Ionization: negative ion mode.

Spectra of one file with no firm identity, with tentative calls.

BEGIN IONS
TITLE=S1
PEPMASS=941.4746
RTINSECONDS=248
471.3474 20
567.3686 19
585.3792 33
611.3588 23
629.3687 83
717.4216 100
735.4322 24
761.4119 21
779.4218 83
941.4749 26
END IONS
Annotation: [M-H]- of C47H74O19; a weak lead is CC1CCC2(C(=O)OC3OC(CO)C(O)C(O)C3O)CCC3(C)C(=CCC4C5(C)CCC(OC6OC(C(=O)O)C(O)C(O)C6OC6OCC(O)C(O)C6O)C(C)(C)C5CCC43C)C2C1(C)O or something close to it. Estimated probability 0.50.
Peaks:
471.3474 = C30H47O4-
567.3686 = C35H51O6-
585.3792 = C35H53O7-
611.3588 = C36H51O8-
629.3687 = C36H53O9-
717.4216 = C40H61O11-
735.4322 = C40H63O12-
761.4119 = C41H61O13-
779.4218 = C41H63O14-
941.4749 = precursor

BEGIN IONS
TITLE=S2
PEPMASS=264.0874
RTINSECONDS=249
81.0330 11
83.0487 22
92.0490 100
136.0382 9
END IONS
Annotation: Ion formula C13H14NO5-; adduct and structure open.

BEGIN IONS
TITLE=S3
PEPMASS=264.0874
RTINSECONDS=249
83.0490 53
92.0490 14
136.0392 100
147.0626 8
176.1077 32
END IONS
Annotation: Ion formula C13H14NO5-; adduct and structure open.

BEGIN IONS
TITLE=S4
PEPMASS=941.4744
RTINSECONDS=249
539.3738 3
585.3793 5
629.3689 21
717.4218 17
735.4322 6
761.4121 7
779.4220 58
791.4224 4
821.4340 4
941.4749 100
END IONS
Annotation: [M-H]- of C47H74O19; a weak lead is CC1CCC2(C(=O)OC3OC(CO)C(O)C(O)C3O)CCC3(C)C(=CCC4C5(C)CCC(OC6OC(C(=O)O)C(O)C(O)C6OC6OCC(O)C(O)C6O)C(C)(C)C5CCC43C)C2C1(C)O or something close to it. Estimated probability 0.50.
Peaks:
539.3738 = C34H51O5-
585.3793 = C35H53O7-
629.3689 = C36H53O9-
717.4218 = C40H61O11-
735.4322 = C40H63O12-
761.4121 = C41H61O13-
779.4220 = C41H63O14-
791.4224 = C42H63O14-
821.4340 = C43H65O15-
941.4749 = precursor

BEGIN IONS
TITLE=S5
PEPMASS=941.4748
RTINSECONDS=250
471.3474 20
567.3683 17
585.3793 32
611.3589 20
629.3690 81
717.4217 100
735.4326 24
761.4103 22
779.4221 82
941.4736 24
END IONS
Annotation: [M-H]- of C47H74O19; a weak lead is CC1CCC2(C(=O)OC3OC(CO)C(O)C(O)C3O)CCC3(C)C(=CCC4C5(C)CCC(OC6OC(C(=O)O)C(O)C(O)C6OC6OCC(O)C(O)C6O)C(C)(C)C5CCC43C)C2C1(C)O or something close to it. Estimated probability 0.50.
Peaks:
471.3474 = C30H47O4-
567.3683 = C35H51O6-
585.3793 = C35H53O7-
611.3589 = C36H51O8-
629.3690 = C36H53O9-
717.4217 = C40H61O11-
735.4326 = C40H63O12-
761.4103 = C41H61O13-
779.4221 = C41H63O14-
941.4736 = precursor

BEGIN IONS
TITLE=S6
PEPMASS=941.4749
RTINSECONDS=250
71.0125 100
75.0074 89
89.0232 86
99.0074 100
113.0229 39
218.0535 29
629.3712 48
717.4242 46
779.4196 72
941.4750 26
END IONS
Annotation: Ion formula C47H73O19-; adduct and structure open.

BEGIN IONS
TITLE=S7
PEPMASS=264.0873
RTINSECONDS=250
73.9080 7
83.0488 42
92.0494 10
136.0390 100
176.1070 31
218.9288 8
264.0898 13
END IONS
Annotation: Ion formula C13H14NO5-; adduct and structure open.

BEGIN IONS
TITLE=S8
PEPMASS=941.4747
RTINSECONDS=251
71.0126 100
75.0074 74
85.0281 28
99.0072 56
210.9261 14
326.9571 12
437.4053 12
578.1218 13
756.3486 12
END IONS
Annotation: Best ion formula, uncertain: C47H73O19-.
